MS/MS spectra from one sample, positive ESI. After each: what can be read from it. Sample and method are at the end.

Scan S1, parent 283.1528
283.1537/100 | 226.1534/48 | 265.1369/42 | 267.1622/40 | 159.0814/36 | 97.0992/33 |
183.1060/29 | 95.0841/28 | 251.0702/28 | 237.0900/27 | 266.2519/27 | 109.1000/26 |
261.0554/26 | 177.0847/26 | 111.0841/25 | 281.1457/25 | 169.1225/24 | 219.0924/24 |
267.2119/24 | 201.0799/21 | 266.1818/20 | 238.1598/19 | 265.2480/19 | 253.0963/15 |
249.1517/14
Best ion formula, uncertain: C15H23O5+. The call may need more than this one scan. Much of the strong signal is not assigned to this ion. Elutes at 3.8 min.

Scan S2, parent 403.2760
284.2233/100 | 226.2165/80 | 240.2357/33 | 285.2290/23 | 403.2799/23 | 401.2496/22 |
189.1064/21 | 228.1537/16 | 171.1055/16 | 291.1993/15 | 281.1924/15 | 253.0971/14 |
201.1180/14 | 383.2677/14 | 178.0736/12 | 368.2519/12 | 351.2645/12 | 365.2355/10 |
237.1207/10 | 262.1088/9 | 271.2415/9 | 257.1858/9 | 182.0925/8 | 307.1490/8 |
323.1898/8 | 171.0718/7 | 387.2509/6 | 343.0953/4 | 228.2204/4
Best ion formula, uncertain: C20H39N2O6+. A better scan would help confirm this. Elutes at 4.5 min.

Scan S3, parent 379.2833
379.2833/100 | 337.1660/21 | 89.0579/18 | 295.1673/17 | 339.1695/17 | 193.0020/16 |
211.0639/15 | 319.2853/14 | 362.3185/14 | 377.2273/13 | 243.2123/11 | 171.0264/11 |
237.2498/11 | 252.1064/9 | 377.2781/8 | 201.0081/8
Ion formula C21H40NaO4+; adduct and structure open. This ion alone may not settle the call. Elutes at 7.5 min.

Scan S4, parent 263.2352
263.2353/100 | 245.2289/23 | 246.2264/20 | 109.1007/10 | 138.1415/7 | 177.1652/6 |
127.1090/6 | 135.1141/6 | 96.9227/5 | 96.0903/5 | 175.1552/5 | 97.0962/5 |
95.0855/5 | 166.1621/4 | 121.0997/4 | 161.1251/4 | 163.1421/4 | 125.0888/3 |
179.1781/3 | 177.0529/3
Best ion formula, uncertain: C18H31O+. Elutes at 7.5 min.

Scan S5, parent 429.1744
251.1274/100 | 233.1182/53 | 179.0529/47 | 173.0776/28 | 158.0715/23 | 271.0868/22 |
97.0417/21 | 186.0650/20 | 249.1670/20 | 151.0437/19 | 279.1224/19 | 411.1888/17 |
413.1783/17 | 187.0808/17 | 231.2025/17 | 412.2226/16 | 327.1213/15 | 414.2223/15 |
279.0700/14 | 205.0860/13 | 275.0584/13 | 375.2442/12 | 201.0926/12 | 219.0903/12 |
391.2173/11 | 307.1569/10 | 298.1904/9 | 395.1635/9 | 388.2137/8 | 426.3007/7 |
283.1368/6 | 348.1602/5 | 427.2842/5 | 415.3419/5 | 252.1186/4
Best ion formula, uncertain: C20H29O10+. Elutes at 2.7 min.

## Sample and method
Species: Homo sapiens
Mass spectrometer: maXis
Preparation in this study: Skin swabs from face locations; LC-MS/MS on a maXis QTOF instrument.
Time: day 14, 24 hours after use
Material: facial skin swab
Treatment: Colgate facial cleanser
Study: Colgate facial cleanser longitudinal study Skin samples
Tags: Facial cleanser, skin, temporal
Accession: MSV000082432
